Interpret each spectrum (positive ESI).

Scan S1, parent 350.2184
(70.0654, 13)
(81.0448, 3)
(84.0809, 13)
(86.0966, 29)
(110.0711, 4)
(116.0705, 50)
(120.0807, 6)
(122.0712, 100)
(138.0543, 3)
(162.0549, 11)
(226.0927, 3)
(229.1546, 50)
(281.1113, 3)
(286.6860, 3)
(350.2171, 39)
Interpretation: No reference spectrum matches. Tentative formulas, best first: C17H28N5O3+, score 0.62. The first would be C17H27N5O3 as [M+H]+. Under C17H28N5O3+: fragment formulas: 229.1546 C11H21N2O3+, 162.0549 C9H8NO2+, 122.0712 C6H8N3+, 120.0807 C8H10N+, 116.0705 C5H10NO2+, 86.0966 C5H12N+, 84.0809 C5H10N+, 70.0654 C4H8N+. RT = 1.0 min

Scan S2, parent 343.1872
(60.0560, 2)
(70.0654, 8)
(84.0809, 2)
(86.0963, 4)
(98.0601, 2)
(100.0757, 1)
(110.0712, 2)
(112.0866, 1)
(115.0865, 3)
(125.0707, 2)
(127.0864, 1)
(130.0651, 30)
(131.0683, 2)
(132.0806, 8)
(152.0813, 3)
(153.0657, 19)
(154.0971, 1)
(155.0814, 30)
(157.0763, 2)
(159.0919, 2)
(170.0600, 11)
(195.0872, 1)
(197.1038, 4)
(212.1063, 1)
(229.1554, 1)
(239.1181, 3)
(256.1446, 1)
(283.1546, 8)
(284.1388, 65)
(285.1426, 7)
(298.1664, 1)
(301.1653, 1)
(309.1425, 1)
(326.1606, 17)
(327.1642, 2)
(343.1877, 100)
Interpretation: Tentatively NC(N)=NCCCC1NC(=O)C(Cc2c[nH]c3ccccc23)NC1=O or a related isomer (C17H22N6O2, [M+H]+). Likely class: Indoles and derivatives. Confidence 0.55. RT = 1.0 min.
Peak assignments: 70.0654 C4H8N+; 86.0963 C5H12N+; 115.0865 C5H11N2O+; 130.0651 C9H8N+; 132.0806 C9H10N+; 152.0813 C7H10N3O+; 153.0657 C7H9N2O2+; 155.0814 C7H11N2O2+; 170.0600 C11H8NO+; 197.1038 C8H13N4O2+; 239.1181 C15H15N2O+; 283.1546 C16H19N4O+ loss of CH4N2O; 284.1388 C16H18N3O2+ loss of CH5N3; 326.1606 C17H20N5O2+ loss of NH3; 343.1877 C17H23N6O2+ precursor
Structure candidates for C17H22N6O2 [M+H]+, most likely first: NC(N)=NCCCC1NC(=O)C(Cc2c[nH]c3ccccc23)NC1=O 0.55; none of these 0.45

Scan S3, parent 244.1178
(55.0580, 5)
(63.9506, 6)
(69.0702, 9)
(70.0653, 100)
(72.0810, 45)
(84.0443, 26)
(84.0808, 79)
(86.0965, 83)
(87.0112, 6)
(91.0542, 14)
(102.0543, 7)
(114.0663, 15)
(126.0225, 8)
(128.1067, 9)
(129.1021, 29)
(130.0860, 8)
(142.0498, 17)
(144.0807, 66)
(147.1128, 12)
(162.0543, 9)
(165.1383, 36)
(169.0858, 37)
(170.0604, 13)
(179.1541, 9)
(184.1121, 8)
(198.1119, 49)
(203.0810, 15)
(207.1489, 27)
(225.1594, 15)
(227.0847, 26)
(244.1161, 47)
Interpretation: C11H18NO5+; most likely C11H17NO5 as [M+H]+. No structure assigned. Confidence 0.71. RT = 1.0 min.
Peak assignments: 69.0702 C5H9+; 70.0653 C4H8N+; 72.0810 C4H10N+; 84.0443 C4H6NO+; 84.0808 C5H10N+; 86.0965 C5H12N+; 91.0542 C7H7+; 102.0543 C4H8NO2+; 128.1067 C7H14NO+; 130.0860 C6H12NO2+; 142.0498 C6H8NO3+; 144.0807 C10H10N+; 162.0543 C9H8NO2+ loss of C2H10O3; 169.0858 C9H13O3+ loss of C2H5NO2; 198.1119 C10H16NO3+ loss of CH2O2; 244.1161 C11H18NO5+ precursor

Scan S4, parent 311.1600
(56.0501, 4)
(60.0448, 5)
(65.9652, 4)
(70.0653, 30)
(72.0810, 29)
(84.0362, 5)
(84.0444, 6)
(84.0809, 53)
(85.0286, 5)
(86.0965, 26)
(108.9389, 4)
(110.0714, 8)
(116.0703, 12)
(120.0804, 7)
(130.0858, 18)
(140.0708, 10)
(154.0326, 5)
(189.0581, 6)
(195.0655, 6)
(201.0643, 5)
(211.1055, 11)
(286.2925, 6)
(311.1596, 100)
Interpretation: Best ion formula, uncertain: C15H23N2O5+. Another ion of the same compound would help confirm this. Confidence 0.81. RT = 1.1 min.
Peak assignments: 56.0501 C3H6N+; 60.0448 C2H6NO+; 70.0653 C4H8N+; 72.0810 C4H10N+; 84.0444 C4H6NO+; 84.0809 C5H10N+; 85.0286 C4H5O2+; 86.0965 C5H12N+; 116.0703 C5H10NO2+; 120.0804 C8H10N+; 130.0858 C6H12NO2+; 140.0708 C7H10NO2+; 195.0655 C10H11O4+; 311.1596 C15H23N2O5+ precursor

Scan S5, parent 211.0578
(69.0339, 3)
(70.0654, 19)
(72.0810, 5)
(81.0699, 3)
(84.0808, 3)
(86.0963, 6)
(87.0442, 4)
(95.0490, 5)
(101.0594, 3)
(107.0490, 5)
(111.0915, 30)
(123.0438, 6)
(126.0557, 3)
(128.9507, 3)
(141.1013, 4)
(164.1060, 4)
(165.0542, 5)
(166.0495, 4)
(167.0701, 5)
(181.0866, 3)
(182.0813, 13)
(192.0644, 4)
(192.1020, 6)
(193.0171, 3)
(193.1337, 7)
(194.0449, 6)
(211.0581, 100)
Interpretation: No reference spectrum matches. Formula: undetermined. By mass alone: 101.0594 C5H9O2+, 95.0490 C6H7O+, 87.0442 C4H7O2+, 81.0699 C6H9+, 69.0339 C4H5O+. RT = 1.0 min

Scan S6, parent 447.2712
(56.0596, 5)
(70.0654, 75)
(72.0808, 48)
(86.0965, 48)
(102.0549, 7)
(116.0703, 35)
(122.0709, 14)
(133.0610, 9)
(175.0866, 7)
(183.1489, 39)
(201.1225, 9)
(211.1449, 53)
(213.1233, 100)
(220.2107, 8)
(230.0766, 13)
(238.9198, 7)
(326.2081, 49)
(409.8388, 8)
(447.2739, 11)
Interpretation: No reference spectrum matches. Formula: undetermined. By mass alone: 122.0709 C6H8N3+, 116.0703 C5H10NO2+, 102.0549 C4H8NO2+, 86.0965 C5H12N+, 72.0808 C4H10N+, 70.0654 C4H8N+. Often a marker: 86.0965 (leucine or isoleucine immonium), 70.0654 (proline immonium); isomers are possible. RT = 1.1 min

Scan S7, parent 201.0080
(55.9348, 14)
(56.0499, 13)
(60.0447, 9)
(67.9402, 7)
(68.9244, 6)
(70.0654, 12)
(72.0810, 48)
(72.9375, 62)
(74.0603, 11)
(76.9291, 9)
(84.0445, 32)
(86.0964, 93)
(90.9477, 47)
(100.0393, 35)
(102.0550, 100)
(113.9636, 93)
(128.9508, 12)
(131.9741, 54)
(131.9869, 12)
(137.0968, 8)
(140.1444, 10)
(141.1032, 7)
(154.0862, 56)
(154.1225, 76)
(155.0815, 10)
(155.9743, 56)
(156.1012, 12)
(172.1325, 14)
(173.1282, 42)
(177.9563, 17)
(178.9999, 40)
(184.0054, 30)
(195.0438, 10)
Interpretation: Reads as iron adduct ion (FeC6H11NO3+). Confidence 0.94. RT = 1.1 min

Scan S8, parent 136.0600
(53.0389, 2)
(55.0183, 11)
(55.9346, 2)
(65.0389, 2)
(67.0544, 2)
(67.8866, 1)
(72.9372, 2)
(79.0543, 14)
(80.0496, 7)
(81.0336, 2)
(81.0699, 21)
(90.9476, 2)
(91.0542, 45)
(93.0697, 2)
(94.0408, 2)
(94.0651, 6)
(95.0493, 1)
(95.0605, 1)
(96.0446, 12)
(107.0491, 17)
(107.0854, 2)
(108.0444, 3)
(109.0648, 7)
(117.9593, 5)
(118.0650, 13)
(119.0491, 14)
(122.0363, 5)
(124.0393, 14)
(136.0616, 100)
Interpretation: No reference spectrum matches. Formula: undetermined. RT = 1.0 min

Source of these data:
Organism or sample type: Homo sapiens
MS platform: Q Exactive
Preparation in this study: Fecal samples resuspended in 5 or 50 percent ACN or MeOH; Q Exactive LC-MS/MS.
Material: feces
Extract: 50% methanol
Study: Fecal characterization test dataset
Repository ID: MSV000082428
